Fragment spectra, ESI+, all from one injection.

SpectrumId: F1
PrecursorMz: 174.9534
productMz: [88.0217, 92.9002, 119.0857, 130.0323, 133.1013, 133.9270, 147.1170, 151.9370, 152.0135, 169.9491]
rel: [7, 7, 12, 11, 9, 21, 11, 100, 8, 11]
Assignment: Likely inorganic or metal-containing ion. RT 16.1 min.

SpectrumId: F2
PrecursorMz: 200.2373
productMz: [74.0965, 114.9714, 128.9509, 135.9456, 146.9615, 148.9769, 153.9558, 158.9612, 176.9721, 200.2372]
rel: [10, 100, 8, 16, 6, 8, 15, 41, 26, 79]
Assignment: Ion formula probably C13H30N+. This spectrum alone may not be enough to confirm it. Some main peaks are unassigned, so the spectrum may be mixed. RT 16.2 min.

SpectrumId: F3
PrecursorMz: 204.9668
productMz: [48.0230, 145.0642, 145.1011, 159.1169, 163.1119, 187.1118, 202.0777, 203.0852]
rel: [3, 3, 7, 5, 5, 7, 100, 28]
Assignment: Unknown. RT 16.2 min.

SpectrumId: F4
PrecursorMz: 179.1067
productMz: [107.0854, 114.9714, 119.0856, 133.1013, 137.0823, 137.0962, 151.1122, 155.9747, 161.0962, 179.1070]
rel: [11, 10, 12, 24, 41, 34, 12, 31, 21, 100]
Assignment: Ion formula C11H15O2+; adduct and structure open. RT 16.3 min.

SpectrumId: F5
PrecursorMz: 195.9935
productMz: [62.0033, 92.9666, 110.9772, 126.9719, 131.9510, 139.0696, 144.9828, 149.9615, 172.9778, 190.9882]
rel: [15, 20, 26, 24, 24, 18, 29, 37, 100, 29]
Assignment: Likely inorganic or metal-containing ion. RT 16.4 min.

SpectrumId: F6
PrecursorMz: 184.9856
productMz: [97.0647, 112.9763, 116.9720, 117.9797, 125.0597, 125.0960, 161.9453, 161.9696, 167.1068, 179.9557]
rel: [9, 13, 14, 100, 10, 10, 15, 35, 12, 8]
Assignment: No annotation. RT 16.4 min.

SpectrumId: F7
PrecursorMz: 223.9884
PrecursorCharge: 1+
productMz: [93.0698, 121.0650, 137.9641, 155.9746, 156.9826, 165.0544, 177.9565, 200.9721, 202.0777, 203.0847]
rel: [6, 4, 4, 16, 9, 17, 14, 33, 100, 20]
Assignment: Likely metal adduct ion. RT 16.4 min.

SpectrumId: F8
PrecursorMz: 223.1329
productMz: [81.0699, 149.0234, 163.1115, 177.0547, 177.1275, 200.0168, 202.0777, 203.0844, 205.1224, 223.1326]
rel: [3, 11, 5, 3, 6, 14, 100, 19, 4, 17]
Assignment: Ion formula probably C13H19O3+. This spectrum alone may not be enough to confirm it. Some main peaks are unassigned, so the spectrum may be mixed. RT 16.5 min.

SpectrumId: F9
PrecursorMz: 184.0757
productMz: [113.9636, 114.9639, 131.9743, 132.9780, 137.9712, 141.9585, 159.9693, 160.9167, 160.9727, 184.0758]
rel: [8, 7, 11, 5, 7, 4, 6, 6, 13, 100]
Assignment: Likely inorganic or metal-containing ion. RT 16.6 min.

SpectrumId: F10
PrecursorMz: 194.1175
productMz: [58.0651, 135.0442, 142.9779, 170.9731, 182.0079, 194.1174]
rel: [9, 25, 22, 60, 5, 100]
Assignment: Likely formula C11H15NO2 ([M+H]+, ion C11H16NO2+). RT 16.6 min.

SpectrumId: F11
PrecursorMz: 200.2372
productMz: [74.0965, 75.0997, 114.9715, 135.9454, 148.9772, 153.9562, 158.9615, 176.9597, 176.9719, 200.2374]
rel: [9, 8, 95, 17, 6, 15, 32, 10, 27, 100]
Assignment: Ion formula probably C13H30N+. This spectrum alone may not be enough to confirm it. Some main peaks are unassigned, so the spectrum may be mixed. RT 16.7 min.

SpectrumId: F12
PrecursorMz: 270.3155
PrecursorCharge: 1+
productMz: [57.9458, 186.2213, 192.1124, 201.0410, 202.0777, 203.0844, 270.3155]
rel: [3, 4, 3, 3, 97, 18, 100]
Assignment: Ion formula probably C18H40N+. This scan alone may not settle the call. Some main peaks are unassigned, so the spectrum may be mixed. RT 16.7 min.

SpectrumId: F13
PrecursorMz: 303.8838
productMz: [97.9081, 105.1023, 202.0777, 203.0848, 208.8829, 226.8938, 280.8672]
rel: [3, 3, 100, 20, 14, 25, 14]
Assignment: Likely inorganic or metal-containing ion. This scan alone may not settle the call. RT 16.8 min.

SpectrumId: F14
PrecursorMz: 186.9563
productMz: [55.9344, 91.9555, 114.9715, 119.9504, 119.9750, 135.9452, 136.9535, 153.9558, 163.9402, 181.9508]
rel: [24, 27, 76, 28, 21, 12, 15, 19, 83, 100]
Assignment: Likely inorganic or metal-containing ion. RT 16.9 min.

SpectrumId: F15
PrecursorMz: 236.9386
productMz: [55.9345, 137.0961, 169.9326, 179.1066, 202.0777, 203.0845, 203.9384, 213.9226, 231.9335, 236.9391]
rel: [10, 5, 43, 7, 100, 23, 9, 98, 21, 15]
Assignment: Likely inorganic or metal-containing ion. RT 16.9 min.

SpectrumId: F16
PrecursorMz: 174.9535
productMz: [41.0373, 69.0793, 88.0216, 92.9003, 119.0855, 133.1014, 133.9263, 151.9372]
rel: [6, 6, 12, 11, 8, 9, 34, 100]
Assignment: Likely inorganic or metal-containing ion. RT 16.9 min.

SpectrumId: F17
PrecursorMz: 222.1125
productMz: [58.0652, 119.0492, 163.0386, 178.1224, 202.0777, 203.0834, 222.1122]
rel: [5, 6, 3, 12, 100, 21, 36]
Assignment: Ion formula probably C12H16NO3+. This spectrum alone may not be enough to confirm it. Some main peaks are unassigned, so the spectrum may be mixed. RT 16.9 min.

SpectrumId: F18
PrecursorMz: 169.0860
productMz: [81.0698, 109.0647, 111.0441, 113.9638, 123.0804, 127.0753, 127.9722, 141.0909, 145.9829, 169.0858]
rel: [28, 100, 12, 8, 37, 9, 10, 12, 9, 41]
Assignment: Likely formula C9H12O3 ([M+H]+, ion C9H13O3+). RT 16.9 min.
Chance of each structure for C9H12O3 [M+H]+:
- 3-methyl-2-(3-oxobutyl)-2H-furan-5-one, CC(=O)CCC1OC(=O)C=C1C (0.14)
- 3,5-dimethyl-5-(2-oxopropyl)furan-2-one, CC(=O)CC1(C)C=C(C)C(=O)O1 (0.14)
- CC(=O)CCC1=C(C)COC1=O (in silico) (0.05)
- other (0.67)

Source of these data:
Listed for the study as a whole: Synechococcus, environmental samples
MS platform: Orbitrap Exploris 480
Preparation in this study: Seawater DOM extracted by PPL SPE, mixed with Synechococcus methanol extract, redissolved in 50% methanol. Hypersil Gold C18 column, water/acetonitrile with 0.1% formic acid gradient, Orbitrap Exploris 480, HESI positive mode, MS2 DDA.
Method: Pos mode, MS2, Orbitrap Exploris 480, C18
Material: DOM extract with high algal extract (45 ug)
Dataset: DOM Interlab Ring Trial LCMS - Lab 26
MassIVE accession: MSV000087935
